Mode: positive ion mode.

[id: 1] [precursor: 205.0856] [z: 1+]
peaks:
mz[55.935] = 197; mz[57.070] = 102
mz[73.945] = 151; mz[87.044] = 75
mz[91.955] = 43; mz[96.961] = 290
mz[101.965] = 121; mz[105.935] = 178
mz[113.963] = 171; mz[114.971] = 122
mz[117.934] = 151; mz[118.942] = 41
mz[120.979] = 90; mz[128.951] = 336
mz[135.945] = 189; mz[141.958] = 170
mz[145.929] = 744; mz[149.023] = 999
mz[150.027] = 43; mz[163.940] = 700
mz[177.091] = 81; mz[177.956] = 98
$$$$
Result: [M+H-H2O]+ of C12H14O4; best candidate, uncertain: Monobutyl phthalate, CCCCOC(=O)c1ccccc1C(=O)O. Some main peaks are unassigned, so the spectrum may be mixed. Retention 179 s.

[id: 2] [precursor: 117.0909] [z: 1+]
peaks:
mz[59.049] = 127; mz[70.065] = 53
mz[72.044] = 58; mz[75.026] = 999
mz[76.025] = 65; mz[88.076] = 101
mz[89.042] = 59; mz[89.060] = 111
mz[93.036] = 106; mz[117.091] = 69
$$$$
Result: Best ion formula, uncertain: C6H13O2+. A better scan would help confirm this. Some main peaks are unassigned, so the spectrum may be mixed. Retention 180 s.

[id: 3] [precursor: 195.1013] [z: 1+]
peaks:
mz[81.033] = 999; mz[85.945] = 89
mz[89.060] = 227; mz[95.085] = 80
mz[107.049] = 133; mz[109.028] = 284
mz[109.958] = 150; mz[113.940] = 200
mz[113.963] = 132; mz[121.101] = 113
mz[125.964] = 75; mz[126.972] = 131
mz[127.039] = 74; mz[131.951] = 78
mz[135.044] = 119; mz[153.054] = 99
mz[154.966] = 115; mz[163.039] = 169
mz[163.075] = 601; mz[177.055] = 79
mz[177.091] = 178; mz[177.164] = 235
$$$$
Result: C11H15O3+; most likely C11H14O3 as [M+H]+. No structure assigned. Estimated probability 0.80. Retention 181 s.
Fragment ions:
81.033 = C5H5O+
95.085 = C7H11+
107.049 = C7H7O+
109.028 = C6H5O2+
121.101 = C9H13+
127.039 = C6H7O3+
135.044 = C8H7O2+
153.054 = C8H9O3+
163.075 = C10H11O2+
177.091 = C11H13O2+

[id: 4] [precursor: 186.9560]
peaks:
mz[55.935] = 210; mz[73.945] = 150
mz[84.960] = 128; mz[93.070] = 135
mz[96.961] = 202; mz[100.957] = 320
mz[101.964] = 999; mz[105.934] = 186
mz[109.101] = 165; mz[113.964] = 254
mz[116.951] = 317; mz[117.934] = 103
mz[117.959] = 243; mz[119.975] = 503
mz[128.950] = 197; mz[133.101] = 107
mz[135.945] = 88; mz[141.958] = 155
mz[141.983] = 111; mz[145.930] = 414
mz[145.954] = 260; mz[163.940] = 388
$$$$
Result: Reads as inorganic or metal-containing ion. Estimated probability 0.80. Retention 181 s.

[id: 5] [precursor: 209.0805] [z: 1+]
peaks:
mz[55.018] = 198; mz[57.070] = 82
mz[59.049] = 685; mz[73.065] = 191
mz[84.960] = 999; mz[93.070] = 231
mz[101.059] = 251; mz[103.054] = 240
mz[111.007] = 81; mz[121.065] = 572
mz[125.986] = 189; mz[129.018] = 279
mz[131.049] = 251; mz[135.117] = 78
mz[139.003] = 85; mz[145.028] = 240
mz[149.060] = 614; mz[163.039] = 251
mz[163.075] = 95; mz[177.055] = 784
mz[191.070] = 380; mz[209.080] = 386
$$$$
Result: Ion formula C11H13O4+; adduct and structure open. Estimated probability 1.00. Retention 181 s.
Structure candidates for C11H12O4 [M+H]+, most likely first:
Sinapaldehyde, COc1cc(C=CC=O)cc(OC)c1O, p=19%
Methyl ferulate, COC(=O)C=Cc1ccc(O)c(OC)c1, p=6%
something else, p=75%
Fragment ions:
55.018 = C3H3O+
57.070 = C4H9+
59.049 = C3H7O+
73.065 = C4H9O+
93.070 = C7H9+
101.059 = C5H9O2+
103.054 = C8H7+
111.007 = C5H3O3+
121.065 = C8H9O+
129.018 = C5H5O4+
131.049 = C9H7O+
145.028 = C9H5O2+
149.060 = C9H9O2+
163.039 = C9H7O3+
163.075 = C10H11O2+
177.055 = C10H9O3+
191.070 = C11H11O3+
209.080 = precursor

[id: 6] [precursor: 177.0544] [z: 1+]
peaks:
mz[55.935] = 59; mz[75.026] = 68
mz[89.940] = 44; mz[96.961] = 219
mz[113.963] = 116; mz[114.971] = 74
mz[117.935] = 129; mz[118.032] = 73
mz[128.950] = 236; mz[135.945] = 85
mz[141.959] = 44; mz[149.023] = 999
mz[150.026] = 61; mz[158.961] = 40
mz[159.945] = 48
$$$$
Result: Likely Monoethyl phthalate, CCOC(=O)c1ccccc1C(=O)O or a close isomer (C10H10O4, [M+H-H2O]+). Estimated probability 0.78. Retention 182 s.
Structure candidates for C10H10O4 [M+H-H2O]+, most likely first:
Monoethyl phthalate, CCOC(=O)c1ccccc1C(=O)O, p=26%
something else, p=74%
Fragment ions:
149.023 = C8H5O3+

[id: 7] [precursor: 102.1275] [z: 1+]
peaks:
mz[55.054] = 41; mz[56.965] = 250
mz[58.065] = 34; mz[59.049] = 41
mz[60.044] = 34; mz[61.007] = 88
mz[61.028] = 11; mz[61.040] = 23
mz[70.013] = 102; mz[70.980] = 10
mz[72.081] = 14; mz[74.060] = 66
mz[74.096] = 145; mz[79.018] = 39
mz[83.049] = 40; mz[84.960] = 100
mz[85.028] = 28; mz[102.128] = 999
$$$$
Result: Ion formula C6H16N+; adduct and structure open. Retention 182 s.

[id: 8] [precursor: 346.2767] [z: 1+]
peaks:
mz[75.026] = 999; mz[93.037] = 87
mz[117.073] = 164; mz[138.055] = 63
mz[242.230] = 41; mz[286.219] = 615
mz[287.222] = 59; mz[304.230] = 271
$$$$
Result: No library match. Formula candidates: C19H40NO2S+, score 0.20. Losses from the precursor: C3H6 to 304.230. Fragments with one fitting formula: 138.055 C7H8NO2+. Retention 183 s.

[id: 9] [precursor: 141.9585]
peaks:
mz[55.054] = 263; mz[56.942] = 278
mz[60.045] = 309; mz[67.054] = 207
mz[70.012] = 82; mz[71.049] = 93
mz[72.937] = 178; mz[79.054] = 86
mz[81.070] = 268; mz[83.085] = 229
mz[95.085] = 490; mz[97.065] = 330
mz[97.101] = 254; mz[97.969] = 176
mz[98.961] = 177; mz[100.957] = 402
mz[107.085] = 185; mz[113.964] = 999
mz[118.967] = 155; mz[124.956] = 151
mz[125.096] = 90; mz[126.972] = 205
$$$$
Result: Reads as iron adduct ion (FeC3H4NO2+). Estimated probability 0.97. Retention 184 s.

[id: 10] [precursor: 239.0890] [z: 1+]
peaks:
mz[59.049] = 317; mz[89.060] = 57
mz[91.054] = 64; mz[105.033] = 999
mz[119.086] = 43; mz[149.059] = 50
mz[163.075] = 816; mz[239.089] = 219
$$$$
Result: [M+Na]+ of C10H16O5; best candidate, uncertain: Lactone G (AA-DEG), O=C1CCCCC(=O)OCCOCCO1. Another ion of the same compound would help confirm this. Estimated probability 0.58. Retention 185 s.
Fragment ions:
59.049 = C3H7O+
89.060 = C4H9O2+
91.054 = C7H7+
105.033 = C7H5O+
119.086 = C9H11+
149.059 = C9H9O2+
163.075 = C10H11O2+
239.089 = precursor

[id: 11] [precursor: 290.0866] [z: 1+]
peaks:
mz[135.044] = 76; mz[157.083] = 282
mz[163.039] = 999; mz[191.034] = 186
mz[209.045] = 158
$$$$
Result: C11H16NO8+; most likely C11H12O8 as [M+NH4]+. No structure assigned. Estimated probability 0.84. Retention 185 s.
Structure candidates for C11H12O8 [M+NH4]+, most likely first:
Fukiic acid, O=C(O)C(O)C(O)(Cc1ccc(O)c(O)c1)C(=O)O, p=13%
bicyclo[2.2.1]heptane-2,3,5,6-tetracarboxylic acid, O=C(O)C1C2CC(C1C(=O)O)C(C(=O)O)C2C(=O)O, p=3%
something else, p=84%
Fragment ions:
135.044 = C8H7O2+
163.039 = C9H7O3+
191.034 = C10H7O4+
209.045 = C10H9O5+

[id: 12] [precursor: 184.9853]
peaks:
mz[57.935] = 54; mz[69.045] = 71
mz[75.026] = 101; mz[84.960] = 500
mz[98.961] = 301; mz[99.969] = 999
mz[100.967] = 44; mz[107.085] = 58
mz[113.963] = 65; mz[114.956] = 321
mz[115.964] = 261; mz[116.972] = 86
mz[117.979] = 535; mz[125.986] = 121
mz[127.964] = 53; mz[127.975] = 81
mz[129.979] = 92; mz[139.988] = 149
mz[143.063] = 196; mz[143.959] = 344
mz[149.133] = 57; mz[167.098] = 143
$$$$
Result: Reads as inorganic or metal-containing ion. Estimated probability 0.80. Retention 185 s.

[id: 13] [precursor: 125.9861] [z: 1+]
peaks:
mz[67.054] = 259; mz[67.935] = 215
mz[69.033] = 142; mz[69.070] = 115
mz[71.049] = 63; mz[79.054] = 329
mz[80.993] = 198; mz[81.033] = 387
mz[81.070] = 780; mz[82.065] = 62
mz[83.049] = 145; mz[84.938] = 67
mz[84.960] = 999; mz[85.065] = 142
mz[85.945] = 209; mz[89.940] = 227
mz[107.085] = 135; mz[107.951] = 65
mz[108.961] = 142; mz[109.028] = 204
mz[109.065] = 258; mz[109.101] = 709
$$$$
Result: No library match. Formula: undetermined. Retention 186 s.

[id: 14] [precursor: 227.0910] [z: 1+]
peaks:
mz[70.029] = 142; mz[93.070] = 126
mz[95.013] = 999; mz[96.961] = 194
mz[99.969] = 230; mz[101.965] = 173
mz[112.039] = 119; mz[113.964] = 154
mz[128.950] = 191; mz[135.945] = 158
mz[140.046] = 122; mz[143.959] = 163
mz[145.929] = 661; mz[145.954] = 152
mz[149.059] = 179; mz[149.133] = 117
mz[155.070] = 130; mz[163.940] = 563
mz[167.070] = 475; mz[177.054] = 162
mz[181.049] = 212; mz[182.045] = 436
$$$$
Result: C11H15O5+; most likely C11H14O5 as [M+H]+. No structure assigned. Some main peaks are unassigned, so the spectrum may be mixed. Retention 186 s.

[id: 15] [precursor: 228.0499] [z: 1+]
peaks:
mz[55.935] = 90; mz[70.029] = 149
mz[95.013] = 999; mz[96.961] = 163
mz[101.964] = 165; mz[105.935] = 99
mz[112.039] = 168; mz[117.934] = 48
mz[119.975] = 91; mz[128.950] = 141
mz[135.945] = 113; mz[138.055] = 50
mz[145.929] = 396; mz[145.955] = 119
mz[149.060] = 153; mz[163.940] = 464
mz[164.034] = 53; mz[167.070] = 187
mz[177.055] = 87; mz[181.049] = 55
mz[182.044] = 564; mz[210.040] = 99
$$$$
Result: C9H10NO6+; most likely C9H9NO6 as [M+H]+. No structure assigned. Retention 186 s.

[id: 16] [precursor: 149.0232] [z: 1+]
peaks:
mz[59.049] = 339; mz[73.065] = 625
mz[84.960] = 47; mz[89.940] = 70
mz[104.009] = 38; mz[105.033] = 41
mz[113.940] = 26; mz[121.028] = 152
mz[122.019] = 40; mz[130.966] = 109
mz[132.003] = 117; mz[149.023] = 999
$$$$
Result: Best ion formula, uncertain: C8H5O3+. The call may need more than this one scan. Retention 186 s.

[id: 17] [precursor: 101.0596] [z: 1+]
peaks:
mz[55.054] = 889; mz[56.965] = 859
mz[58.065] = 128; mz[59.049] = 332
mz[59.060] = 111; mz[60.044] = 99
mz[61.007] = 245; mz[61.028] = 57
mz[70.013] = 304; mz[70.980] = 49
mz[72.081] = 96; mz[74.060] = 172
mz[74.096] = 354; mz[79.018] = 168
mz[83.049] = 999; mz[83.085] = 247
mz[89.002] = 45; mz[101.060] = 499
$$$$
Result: C5H9O2+; most likely C5H8O2 as [M+H]+. No structure assigned. Retention 187 s.

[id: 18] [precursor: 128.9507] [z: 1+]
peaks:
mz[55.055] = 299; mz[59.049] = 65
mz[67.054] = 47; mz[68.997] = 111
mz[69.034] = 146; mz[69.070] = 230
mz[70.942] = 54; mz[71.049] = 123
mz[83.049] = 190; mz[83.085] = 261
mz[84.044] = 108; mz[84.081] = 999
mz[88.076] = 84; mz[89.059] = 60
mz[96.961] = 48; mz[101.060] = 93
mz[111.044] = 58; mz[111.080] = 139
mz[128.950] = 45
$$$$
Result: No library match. Formula: undetermined. Retention 188 s.

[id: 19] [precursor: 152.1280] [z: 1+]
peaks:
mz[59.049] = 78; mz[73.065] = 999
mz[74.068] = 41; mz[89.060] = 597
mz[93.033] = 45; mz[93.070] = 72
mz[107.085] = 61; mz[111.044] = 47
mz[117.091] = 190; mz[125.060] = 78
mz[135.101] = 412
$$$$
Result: [M+NH4]+ of C6H14O3; best candidate, uncertain: 2-(2-Ethoxyethoxy)ethanol, CCOCCOCCO. Likely class: Organooxygen compounds. Estimated probability 0.54. Retention 188 s.
Structure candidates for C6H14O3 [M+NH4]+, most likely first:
2-(2-Ethoxyethoxy)ethanol, CCOCCOCCO, p=54%
something else, p=46%
Fragment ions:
59.049 = C3H7O+
73.065 = C4H9O+
89.060 = C4H9O2+
117.091 = C6H13O2+
135.101 = C6H15O3+

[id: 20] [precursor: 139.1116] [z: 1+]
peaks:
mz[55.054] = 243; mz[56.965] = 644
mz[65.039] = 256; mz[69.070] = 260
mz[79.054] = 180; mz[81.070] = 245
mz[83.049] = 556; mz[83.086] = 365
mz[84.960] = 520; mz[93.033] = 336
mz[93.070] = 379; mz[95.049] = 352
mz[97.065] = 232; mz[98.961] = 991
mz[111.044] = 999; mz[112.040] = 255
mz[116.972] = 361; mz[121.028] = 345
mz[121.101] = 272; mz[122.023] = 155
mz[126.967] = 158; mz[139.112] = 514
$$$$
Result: Ion formula C9H15O+; adduct and structure open. Retention 189 s.

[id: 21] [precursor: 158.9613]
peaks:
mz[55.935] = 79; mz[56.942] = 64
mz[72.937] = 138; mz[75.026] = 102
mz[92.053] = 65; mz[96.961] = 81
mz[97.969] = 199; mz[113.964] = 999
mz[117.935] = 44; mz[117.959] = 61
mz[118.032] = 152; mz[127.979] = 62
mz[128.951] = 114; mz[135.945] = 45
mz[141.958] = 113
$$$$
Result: Reads as inorganic or metal-containing ion. Estimated probability 0.80. Retention 189 s.

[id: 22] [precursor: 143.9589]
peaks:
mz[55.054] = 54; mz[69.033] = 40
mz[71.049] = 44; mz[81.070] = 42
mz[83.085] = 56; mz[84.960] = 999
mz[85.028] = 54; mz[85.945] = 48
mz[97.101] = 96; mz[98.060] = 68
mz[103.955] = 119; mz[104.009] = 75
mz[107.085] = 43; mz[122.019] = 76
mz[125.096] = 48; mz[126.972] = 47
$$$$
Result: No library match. Formula: undetermined. Retention 189 s.

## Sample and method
Listed for the study as a whole: Aspergillaceae sp., Meruliaceae sp.
MS platform: Q Exactive Plus
Run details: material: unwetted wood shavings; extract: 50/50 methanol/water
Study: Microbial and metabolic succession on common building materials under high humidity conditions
Keywords: metabolomics, built environment, wood
